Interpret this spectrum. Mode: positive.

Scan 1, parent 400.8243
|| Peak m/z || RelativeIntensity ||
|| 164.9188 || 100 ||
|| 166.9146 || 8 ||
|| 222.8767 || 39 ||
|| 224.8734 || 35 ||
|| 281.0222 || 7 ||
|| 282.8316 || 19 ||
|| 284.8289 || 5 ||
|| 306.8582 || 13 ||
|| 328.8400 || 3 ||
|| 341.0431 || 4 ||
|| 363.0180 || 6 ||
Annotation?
Likely inorganic or metal-containing ion. Retention 0.6 min.

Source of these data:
Listed for the study as a whole: Synechococcus, environmental samples
Acquired on: Orbitrap Fusion
Preparation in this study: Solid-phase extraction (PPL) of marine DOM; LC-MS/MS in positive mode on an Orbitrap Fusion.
Run details: material: algal extract diluted in marine DOM; method: positive mode MS2, Orbitrap Fusion
Data set: DOM Interlab-LCMS 2021 - lab20
